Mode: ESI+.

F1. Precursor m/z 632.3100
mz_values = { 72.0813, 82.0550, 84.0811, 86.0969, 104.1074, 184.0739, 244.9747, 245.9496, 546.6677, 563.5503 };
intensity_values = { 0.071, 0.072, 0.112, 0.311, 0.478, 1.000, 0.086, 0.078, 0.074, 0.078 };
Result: A weak lead: LPC 24:7, C32H52NO7P, [M+K]+. Estimated probability 0.70. It comes off at 4.3 min.
Annotated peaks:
  72.0813 C4H10N+
  84.0811 C5H10N+
  86.0969 C5H12N+
  104.1074 C5H14NO+

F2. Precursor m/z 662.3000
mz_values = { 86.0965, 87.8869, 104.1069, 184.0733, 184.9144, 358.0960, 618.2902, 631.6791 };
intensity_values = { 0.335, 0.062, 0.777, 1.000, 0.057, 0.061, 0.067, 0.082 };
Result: By mass alone: 104.1069 C5H14NO+, 86.0965 C5H12N+. Tentative formulas, best first: C28H49NNaO15+, score 0.43. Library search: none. It comes off at 3.1 min.

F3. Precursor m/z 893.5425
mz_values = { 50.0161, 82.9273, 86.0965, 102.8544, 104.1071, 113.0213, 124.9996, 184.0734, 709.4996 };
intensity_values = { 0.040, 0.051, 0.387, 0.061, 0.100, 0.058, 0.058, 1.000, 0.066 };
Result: By mass alone: 104.1071 C5H14NO+, 86.0965 C5H12N+. No confident formula. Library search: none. It comes off at 6.9 min.

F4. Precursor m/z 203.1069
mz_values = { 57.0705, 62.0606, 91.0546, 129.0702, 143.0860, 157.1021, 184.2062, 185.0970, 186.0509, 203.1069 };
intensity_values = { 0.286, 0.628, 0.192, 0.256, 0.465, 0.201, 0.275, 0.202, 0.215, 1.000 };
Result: Ion formula C13H15O2+; adduct and structure open. Estimated probability 0.99. It comes off at 4.3 min.
Annotated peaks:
  57.0705 C4H9+
  91.0546 C7H7+
  129.0702 C10H9+
  143.0860 C11H11+
  157.1021 C12H13+
  185.0970 C13H13O+
  203.1069 C13H15O2+ (precursor)

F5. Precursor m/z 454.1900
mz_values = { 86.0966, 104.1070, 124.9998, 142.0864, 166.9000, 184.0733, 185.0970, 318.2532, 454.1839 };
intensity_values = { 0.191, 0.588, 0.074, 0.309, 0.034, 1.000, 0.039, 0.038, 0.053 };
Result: By mass alone: 142.0864 C7H12NO2+, 104.1070 C5H14NO+, 86.0966 C5H12N+. No confident formula. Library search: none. It comes off at 0.4 min.

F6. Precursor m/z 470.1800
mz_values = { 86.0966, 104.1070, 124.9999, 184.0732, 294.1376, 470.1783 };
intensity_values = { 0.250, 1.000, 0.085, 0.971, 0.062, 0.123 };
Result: By mass alone: 104.1070 C5H14NO+, 86.0966 C5H12N+. No confident formula. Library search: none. It comes off at 0.4 min.

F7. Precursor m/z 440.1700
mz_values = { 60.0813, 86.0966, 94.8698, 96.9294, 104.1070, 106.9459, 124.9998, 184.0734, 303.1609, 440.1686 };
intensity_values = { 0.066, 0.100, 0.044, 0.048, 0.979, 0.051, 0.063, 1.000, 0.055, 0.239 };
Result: Tentative formulas, best first: C24H26NO7+, score 0.79. Top candidate: [M+H]+ of C24H25NO7. If C24H26NO7+: assigned ions: 104.1070 C5H14NO+, 86.0966 C5H12N+, 60.0813 C3H10N+. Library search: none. It comes off at 0.5 min.

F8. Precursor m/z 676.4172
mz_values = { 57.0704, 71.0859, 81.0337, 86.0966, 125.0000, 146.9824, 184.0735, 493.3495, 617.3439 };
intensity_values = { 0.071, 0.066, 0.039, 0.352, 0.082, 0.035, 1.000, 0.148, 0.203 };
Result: A weak lead: PC 26:3;O2, C34H62NO10P, [M+H]+. This ion alone may not settle the call. Estimated probability 0.58. It comes off at 6.7 min.
Annotated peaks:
  57.0704 C4H9+
  71.0859 C5H11+
  86.0966 C5H12N+
  125.0000 C2H6O4P+
  184.0735 C5H15NO4P+
  617.3439 C31H54O10P+

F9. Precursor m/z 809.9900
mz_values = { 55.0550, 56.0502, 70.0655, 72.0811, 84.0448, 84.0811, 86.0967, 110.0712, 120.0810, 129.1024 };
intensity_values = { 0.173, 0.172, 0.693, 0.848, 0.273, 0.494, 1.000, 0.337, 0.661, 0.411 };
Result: By mass alone: 129.1024 C6H13N2O+, 120.0810 C8H10N+, 110.0712 C5H8N3+, 86.0967 C5H12N+, 84.0811 C5H10N+, 84.0448 C4H6NO+, 72.0811 C4H10N+, 70.0655 C4H8N+. No confident formula. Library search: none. It comes off at 4.5 min.

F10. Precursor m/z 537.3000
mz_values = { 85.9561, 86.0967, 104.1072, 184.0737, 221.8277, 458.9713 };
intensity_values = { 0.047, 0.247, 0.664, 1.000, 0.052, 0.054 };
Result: By mass alone: 104.1072 C5H14NO+, 86.0967 C5H12N+. No confident formula. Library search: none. It comes off at 4.2 min.

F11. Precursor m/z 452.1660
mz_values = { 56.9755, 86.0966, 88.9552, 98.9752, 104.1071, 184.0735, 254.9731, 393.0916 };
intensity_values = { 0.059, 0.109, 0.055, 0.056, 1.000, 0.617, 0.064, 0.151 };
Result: Ion formula probably C16H32NNaO10P+. This ion alone may not settle the call. Estimated probability 0.61. It comes off at 0.5 min.
Annotated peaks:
  86.0966 C5H12N+
  104.1071 C5H14NO+
  393.0916 C13H23NaO10P+

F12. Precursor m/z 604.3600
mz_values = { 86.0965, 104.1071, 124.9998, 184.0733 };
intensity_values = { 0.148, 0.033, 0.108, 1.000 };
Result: Ion formula probably C30H55NO9P+. Estimated probability 0.58. It comes off at 6.2 min.
Annotated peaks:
  86.0965 C5H12N+
  124.9998 C2H6O4P+
  184.0733 C5H15NO4P+

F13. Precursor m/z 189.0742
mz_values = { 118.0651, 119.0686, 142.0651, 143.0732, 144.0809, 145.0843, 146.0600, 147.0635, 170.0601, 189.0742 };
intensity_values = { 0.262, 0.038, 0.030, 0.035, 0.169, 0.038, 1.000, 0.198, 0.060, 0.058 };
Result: No confident formula. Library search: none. It comes off at 0.9 min.

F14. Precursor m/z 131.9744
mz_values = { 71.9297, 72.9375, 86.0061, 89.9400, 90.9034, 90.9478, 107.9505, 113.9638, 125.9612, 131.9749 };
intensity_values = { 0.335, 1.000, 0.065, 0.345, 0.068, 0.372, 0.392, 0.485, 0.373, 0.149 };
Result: Likely inorganic or metal-containing ion. Estimated probability 0.80. It comes off at 2.2 min.

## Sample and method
Organism: Mus musculus
Instrument: Q Exactive
Material: kidney
Extract: methanol-water (1:1)
Method: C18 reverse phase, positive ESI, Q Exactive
Sex: female
Title: ABX 3D Mouse Plates 17-21
Accession: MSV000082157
